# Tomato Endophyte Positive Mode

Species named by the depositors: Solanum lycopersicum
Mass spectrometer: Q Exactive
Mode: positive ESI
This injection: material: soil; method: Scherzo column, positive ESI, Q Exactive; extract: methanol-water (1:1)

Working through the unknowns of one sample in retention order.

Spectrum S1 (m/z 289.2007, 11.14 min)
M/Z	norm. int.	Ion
79.0545	21	C6H7+
81.0701	29	C6H9+
91.0543	45	C7H7+
93.0700	25	C7H9+
95.0492	12	C6H7O+
95.0857	15	C7H11+
105.0701	44	C8H9+
107.0857	24	C8H11+
109.1014	17	C8H13+
117.0700	20	C9H9+
119.0857	46	C9H11+
131.0857	17	C10H11+
133.1014	100	C10H13+
135.0805	20	C9H11O+
145.0651	12	C10H9O+
145.1013	16	C11H13+
147.0805	14	C10H11O+
147.1170	35	C11H15+
151.1120	32	C10H15O+
159.0808	23
159.1169	13	C12H15+
161.0965	35
163.0757	18
175.1123	14	C12H15O+
179.1069	56
193.1226	45	C12H17O2+ (C3H12O3 lost)
225.1478	17
271.1687	21
Interpretation: Best ion formula, uncertain: C15H29O5+. (p = 0.57)

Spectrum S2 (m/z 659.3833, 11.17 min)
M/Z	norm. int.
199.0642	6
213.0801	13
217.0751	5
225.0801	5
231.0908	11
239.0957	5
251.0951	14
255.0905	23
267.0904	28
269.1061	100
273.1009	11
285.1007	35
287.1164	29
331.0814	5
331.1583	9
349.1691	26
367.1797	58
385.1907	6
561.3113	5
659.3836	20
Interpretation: Ranked ion formulas (unconfirmed): C34H59O10S+ (93% of fragment height).

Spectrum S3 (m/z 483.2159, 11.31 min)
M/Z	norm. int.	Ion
79.0545	18	C6H7+
81.0701	54	C6H9+
93.0699	16	C7H9+
95.0492	14	C6H7O+
95.0856	14	C7H11+
105.0701	16	C8H9+
107.0858	13	C8H11+
109.0651	13	C7H9O+
123.0806	14	C8H11O+
129.0118	27	C4H5N2OS+
138.0376	14	C7H8NS+
175.0174	37
220.0795	35	C12H14NOS+
238.0899	16	C12H16NO2S+
248.0740	30	C13H14NO2S+
262.0891	14	C14H16NO2S+
264.1051	26	C14H18NO2S+
266.0843	26	C13H16NO3S+
287.0372	12
291.1949	15	C18H27O3+
341.1171	31	C15H21N2O5S+
362.1791	12	C20H28NO3S+
372.1638	13	C21H26NO3S+
390.1742	43	C21H28NO4S+ (C2H7NO3 lost)
408.1848	26	C21H30NO5S+ (C2H5NO2 lost)
437.2112	53	C22H33N2O5S+ (CH2O2 lost)
465.2062	43	C23H33N2O6S+ (H2O lost)
483.2159	100	C23H35N2O7S+ (precursor)
Interpretation: C23H35N2O7S+; most likely C23H34N2O7S as [M+H]+. No structure assigned. (p = 0.78)

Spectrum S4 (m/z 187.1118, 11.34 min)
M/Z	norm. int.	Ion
71.0495	4	C4H7O+
79.0545	4	C6H7+
81.0701	15	C6H9+
83.0857	8	C6H11+
85.0650	4	C5H9O+
91.0543	17	C7H7+ (C6H8O lost)
93.0700	6	C7H9+ (C6H6O lost)
95.0856	11	C7H11+ (C6H4O lost)
107.0493	24	C7H7O+ (C6H8 lost)
109.1013	100
117.0700	7	C9H9+ (C4H6O lost)
119.0493	19	C8H7O+ (C5H8 lost)
119.0857	9	C9H11+ (C4H4O lost)
131.0493	6	C9H7O+ (C4H8 lost)
131.0857	10	C10H11+ (C3H4O lost)
133.0648	6	C9H9O+ (C4H6 lost)
137.0962	4	C9H13O+ (C4H2 lost)
141.0700	5	C11H9+ (C2H6O lost)
145.0650	38	C10H9O+ (C3H6 lost)
145.1013	13	C11H13+ (C2H2O lost)
155.1069	5
159.0807	8	C11H11O+ (C2H4 lost)
159.1172	7	C12H15+ (CO lost)
169.1013	8	C13H13+ (H2O lost)
173.1175	15
187.1120	73	C13H15O+ (precursor)
Interpretation: Ion formula C13H15O+; adduct and structure open. (p = 0.99)

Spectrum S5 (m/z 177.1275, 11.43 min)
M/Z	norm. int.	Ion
79.0545	16	C6H7+ (C6H10O lost)
81.0701	24	C6H9+ (C6H8O lost)
89.0387	14	C7H5+ (C5H12O lost)
91.0543	19	C7H7+ (C5H10O lost)
93.0700	44	C7H9+ (C5H8O lost)
95.0492	10	C6H7O+ (C6H10 lost)
95.0856	8	C7H11+ (C5H6O lost)
97.0650	6	C6H9O+ (C6H8 lost)
105.0700	14	C8H9+ (C4H8O lost)
107.0492	5	C7H7O+ (C5H10 lost)
107.0856	17	C8H11+ (C4H6O lost)
109.0649	4	C7H9O+ (C5H8 lost)
117.0336	38
117.0699	15	C9H9+ (C3H8O lost)
119.0856	6	C9H11+ (C3H6O lost)
121.0650	5	C8H9O+ (C4H8 lost)
121.1013	11	C9H13+ (C3H4O lost)
131.0856	20	C10H11+ (C2H6O lost)
133.1013	26	C10H13+ (C2H4O lost)
135.0441	5
135.0805	6	C9H11O+ (C3H6 lost)
135.1169	8	C10H15+ (C2H2O lost)
145.0285	68
149.0600	16
149.0964	5	C10H13O+ (C2H4 lost)
149.1327	17	C11H17+ (CO lost)
159.1171	40	C12H15+ (H2O lost)
177.1276	100	C12H17O+ (precursor)
Interpretation: Ion formula C12H17O+; adduct and structure open. (p = 1.00)

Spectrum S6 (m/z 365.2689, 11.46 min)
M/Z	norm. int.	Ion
79.0545	34	C6H7+
81.0701	51	C6H9+
85.0650	53	C5H9O+
91.0544	28	C7H7+
93.0700	46	C7H9+
95.0492	20	C6H7O+
95.0856	38	C7H11+
97.0650	22	C6H9O+
105.0700	23	C8H9+
107.0856	39	C8H11+
109.0650	39	C7H9O+
117.0698	16	C9H9+
119.0857	23	C9H11+
123.0806	20	C8H11O+
135.0806	37	C9H11O+
135.1169	47	C10H15+
153.1276	23	C10H17O+
165.1274	18	C11H17O+
177.0548	34	C10H9O3+
177.1276	21	C12H17O+
189.0550	23
217.1430	16	C11H21O4+
263.2007	58	C17H27O2+
273.1487	29
273.1849	23
291.1955	21	C18H27O3+ (C4H10O lost)
301.1431	89
347.2587	100	C22H35O3+ (H2O lost)
Interpretation: C22H37O4+; most likely C22H36O4 as [M+H]+. No structure assigned. (p = 0.84)

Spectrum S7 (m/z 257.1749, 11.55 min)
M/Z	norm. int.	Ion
81.0701	49	C6H9+
91.0544	28	C7H7+
93.0701	17	C7H9+
95.0856	28	C7H11+
97.0649	19	C6H9O+
105.0701	36	C8H9+
107.0857	18	C8H11+
117.0702	14	C9H9+
119.0858	36	C9H11+
121.1013	29	C9H13+
123.1171	16	C9H15+
129.0700	15	C10H9+
131.0856	29	C10H11+
133.1015	27	C10H13+
143.0859	19	C11H11+
145.1014	59	C11H13+
147.1170	100	C11H15+
157.1015	47	C12H13+
159.1172	41	C12H15+ (C2H10O4 lost)
165.1278	30	C11H17O+ (C3H8O3 lost)
171.1170	19	C13H15+ (CH10O4 lost)
173.1329	27	C13H17+ (CH8O4 lost)
175.1121	38	C12H15O+ (C2H10O3 lost)
183.1174	14
193.1226	49	C12H17O2+ (C2H8O2 lost)
197.1328	14
215.1792	17
239.1821	21
Interpretation: C14H25O4+; most likely C14H24O4 as [M+H]+. No structure assigned. (p = 0.90).
Ranked candidates for C14H24O4 [M+H]+: dimethyl (E)-dodec-2-enedioate, COC(=O)C=CCCCCCCCCC(=O)OC: 0.08 | dimethyl (E)-5,6-dimethyldec-5-enedioate, COC(=O)CCCC(C)=C(C)CCCC(=O)OC: 0.05 | dimethyl 6-methylideneundecanedioate, C=C(CCCCC(=O)OC)CCCCC(=O)OC: 0.03 | none of these: 0.84

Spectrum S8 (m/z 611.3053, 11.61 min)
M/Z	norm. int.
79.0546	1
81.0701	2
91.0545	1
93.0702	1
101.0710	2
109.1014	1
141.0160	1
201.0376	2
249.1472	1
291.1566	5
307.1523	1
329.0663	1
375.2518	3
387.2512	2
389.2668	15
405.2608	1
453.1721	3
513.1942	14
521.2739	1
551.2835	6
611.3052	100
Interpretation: Neutral losses: C2H4O2 to 551.2835. Small ions: 101.0710 C4H9N2O+, 93.0702 C7H9+, 91.0545 C7H7+, 81.0701 C6H9+, 79.0546 C6H7+.

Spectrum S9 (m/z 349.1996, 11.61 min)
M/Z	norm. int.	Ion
79.0545	17	C6H7+
81.0701	16	C6H9+
83.0493	4	C5H7O+
91.0544	10	C7H7+
93.0701	18	C7H9+
95.0494	4	C6H7O+
95.0857	9	C7H11+
105.0700	14	C8H9+
107.0491	4	C7H7O+
107.0857	12	C8H11+
109.0650	5	C7H9O+
109.1015	5	C8H13+
117.0700	4	C9H9+
119.0857	12	C9H11+
121.1014	7	C9H13+
123.0808	4	C8H11O+
131.0858	7	C10H11+
133.1013	11	C10H13+
135.0805	4	C9H11O+
145.1014	7	C11H13+
147.1171	7	C11H15+
149.0963	7	C10H13O+
159.1171	6	C12H15+
173.1329	4	C13H17+
257.1903	4	C18H25O+ (H5NaO4 lost)
275.2005	18	C18H27O2+ (H3NaO3 lost)
303.2312	4
349.1995	100	C18H30NaO5+ (precursor)
Interpretation: C18H30NaO5+; most likely C18H30O5 as [M+Na]+. No structure assigned. (p = 0.80)

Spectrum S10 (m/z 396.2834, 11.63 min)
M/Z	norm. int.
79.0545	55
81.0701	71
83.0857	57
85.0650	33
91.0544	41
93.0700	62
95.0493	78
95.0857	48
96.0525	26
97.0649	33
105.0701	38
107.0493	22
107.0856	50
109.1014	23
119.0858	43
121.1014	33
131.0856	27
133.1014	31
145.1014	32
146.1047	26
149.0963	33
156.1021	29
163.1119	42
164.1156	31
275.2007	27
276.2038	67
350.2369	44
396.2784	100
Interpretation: Small ions: 163.1119 C11H15O+, 156.1021 C8H14NO2+, 149.0963 C10H13O+, 145.1014 C11H13+, 133.1014 C10H13+, 131.0856 C10H11+, 121.1014 C9H13+, 119.0858 C9H11+, 109.1014 C8H13+, 107.0856 C8H11+, 107.0493 C7H7O+, 105.0701 C8H9+, 97.0649 C6H9O+, 95.0857 C7H11+, 95.0493 C6H7O+, 93.0700 C7H9+, 91.0544 C7H7+, 85.0650 C5H9O+, 83.0857 C6H11+, 81.0701 C6H9+, 79.0545 C6H7+.

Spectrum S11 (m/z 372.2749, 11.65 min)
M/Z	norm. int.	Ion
71.0495	8	C4H7O+
79.0545	16	C6H7+
81.0338	14	C5H5O+
81.0701	29	C6H9+
83.0857	10	C6H11+
91.0543	22	C7H7+
93.0700	22	C7H9+
95.0492	11	C6H7O+
95.0856	13	C7H11+
97.0649	26	C6H9O+
105.0701	27	C8H9+
107.0856	12	C8H11+
109.0650	14	C7H9O+
115.0755	10	C6H11O2+
117.0699	9	C9H9+
119.0857	12	C9H11+
121.1012	10	C9H13+
131.0857	11	C10H11+
133.1012	11	C10H13+
145.1020	8	C11H13+
147.1170	7	C11H15+
149.0966	8	C10H13O+
159.1175	8	C12H15+
193.1225	17	C12H17O2+
280.1683	10
308.1638	21
326.1753	100
331.1886	72
Interpretation: C20H38NO5+; most likely C20H34O5 as [M+NH4]+. No structure assigned. This scan alone may not settle the call. (p = 0.82).
Ranked candidates for C20H34O5 [M+NH4]+: CCOC(=O)CCCCCCCC1OC1CC1OC1CC1OC1CC: 0.17 | none of these: 0.83

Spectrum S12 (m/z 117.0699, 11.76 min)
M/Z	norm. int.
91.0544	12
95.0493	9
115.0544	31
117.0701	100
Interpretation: Ion formula C9H9+; adduct and structure open.

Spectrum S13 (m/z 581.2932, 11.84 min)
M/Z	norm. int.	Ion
81.0701	2	C6H9+
93.0701	2	C7H9+
95.0490	1	C6H7O+
95.0856	1	C7H11+
105.0698	1	C8H9+
107.0855	1	C8H11+
109.1013	1	C8H13+
119.0857	1	C9H11+
121.1012	1	C9H13+
131.0855	1	C10H11+
133.1010	2	C10H13+
145.1014	1	C11H13+
249.1463	1	C13H22NaO3+
291.1566	5	C15H24NaO4+
375.2540	2	C23H35O4+
387.2508	1	C22H36NaO4+
389.2668	23	C22H38NaO4+
405.2632	1
423.1634	6	C19H28NaO9+
483.1841	9	C21H32NaO11+ (C7H14 lost)
507.2552	1	C25H40NaO9+ (C3H6O2 lost)
521.2722	13	C26H42NaO9+ (C2H4O2 lost)
581.2938	100	C28H46NaO11+ (precursor)
Interpretation: Best ion formula, uncertain: C28H46NaO11+. (p = 0.84)

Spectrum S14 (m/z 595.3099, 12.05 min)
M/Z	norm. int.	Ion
81.0702	1	C6H9+
291.1568	6	C15H24NaO4+
299.0558	2	C16H11O6+
387.2499	2	C22H36NaO4+
389.2670	22	C22H38NaO4+
405.2627	1
413.0869	1
423.1631	5	C19H28NaO9+
431.0975	1
437.1797	2	C20H30NaO9+
497.1995	8	C22H34NaO11+ (C7H14 lost)
521.2733	11
535.2874	4	C27H44NaO9+ (C2H4O2 lost)
595.3107	100	C29H48NaO11+ (precursor)
Interpretation: C29H48NaO11+; most likely C29H48O11 as [M+Na]+. No structure assigned. (p = 0.86)

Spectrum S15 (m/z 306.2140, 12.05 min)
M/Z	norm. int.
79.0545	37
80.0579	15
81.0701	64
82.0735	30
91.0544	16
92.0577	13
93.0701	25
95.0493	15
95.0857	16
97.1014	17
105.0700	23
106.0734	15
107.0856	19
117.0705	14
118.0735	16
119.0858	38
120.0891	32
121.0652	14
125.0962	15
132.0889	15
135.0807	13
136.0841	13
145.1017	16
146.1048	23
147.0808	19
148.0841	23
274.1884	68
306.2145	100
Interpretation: Neutral losses: CH4O to 274.1884. Small ions: 125.0962 C8H13O+, 107.0856 C8H11+, 105.0700 C8H9+, 97.1014 C7H13+, 95.0857 C7H11+, 95.0493 C6H7O+, 93.0701 C7H9+, 91.0544 C7H7+, 81.0701 C6H9+, 79.0545 C6H7+.

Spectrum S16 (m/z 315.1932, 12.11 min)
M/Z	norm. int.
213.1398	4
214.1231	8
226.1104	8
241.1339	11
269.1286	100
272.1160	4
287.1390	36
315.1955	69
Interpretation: Probably not a sample metabolite as such: calcium adduct ion, CaC12H32N2O3Na+. (p = 0.57)

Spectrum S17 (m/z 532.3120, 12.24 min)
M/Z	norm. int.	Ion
79.0545	21	C6H7+
81.0701	61	C6H9+
83.0858	9	C6H11+
91.0544	14	C7H7+
93.0700	17	C7H9+
95.0493	23	C6H7O+
95.0856	15	C7H11+
97.1013	13	C7H13+
105.0700	21	C8H9+
107.0857	17	C8H11+
109.0651	13	C7H9O+
109.1013	10	C8H13+
117.0701	11	C9H9+
119.0857	23	C9H11+
121.1013	12	C9H13+
123.0805	12	C8H11O+
125.0962	16	C8H13O+
131.0858	14	C10H11+
135.0807	9	C9H11O+
145.1014	20	C11H13+
147.0807	18	C10H11O+
149.0963	16	C10H13O+
161.0964	11	C11H13O+
163.1120	17	C11H15O+
273.1849	54	C18H25O2+
291.1954	100	C18H27O3+
319.2268	56	C20H31O3+
337.2373	10	C20H33O4+
Interpretation: Best ion formula, uncertain: C26H46NO10+. (p = 0.63)

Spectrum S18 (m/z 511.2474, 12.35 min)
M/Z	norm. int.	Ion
79.0546	13	C6H7+
81.0702	45	C6H9+
85.0650	11	C5H9O+
93.0702	10	C7H9+
95.0857	14	C7H11+
109.0650	8	C7H9O+
123.0807	9	C8H11O+
129.0120	12	C4H5N2OS+
138.0373	11	C7H8NS+
175.0176	14
220.0794	30	C12H14NOS+
222.0946	9	C12H16NOS+
234.0947	11	C13H16NOS+
248.0741	27	C13H14NO2S+
262.0896	9	C14H16NO2S+
264.1053	13	C14H18NO2S+
266.0838	19
341.1174	25	C15H21N2O5S+
369.1486	19	C17H25N2O5S+
372.1635	9
390.1738	24	C21H28NO4S+
418.2058	12	C23H32NO4S+ (C2H7NO3 lost)
424.1669	10	C20H28N2O6S+•
436.2157	35	C23H34NO5S+ (C2H5NO2 lost)
437.2112	20	C22H33N2O5S+ (C3H6O2 lost)
465.2487	26
493.2372	19	C25H37N2O6S+ (H2O lost)
511.2491	100	C25H39N2O7S+ (precursor)
Interpretation: C25H39N2O7S+; most likely C25H38N2O7S as [M+H]+. No structure assigned. (p = 0.71)

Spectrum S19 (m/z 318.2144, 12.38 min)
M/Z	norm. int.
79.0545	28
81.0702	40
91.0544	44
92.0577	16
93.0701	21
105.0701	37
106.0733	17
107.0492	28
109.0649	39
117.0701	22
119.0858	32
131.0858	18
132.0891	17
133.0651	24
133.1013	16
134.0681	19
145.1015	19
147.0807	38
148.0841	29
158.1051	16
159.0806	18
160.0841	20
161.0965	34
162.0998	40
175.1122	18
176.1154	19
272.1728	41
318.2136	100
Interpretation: Best ion formula, uncertain: C20H29O3+. What was isolated is the M+1 isotope of that ion. (p = 0.85)
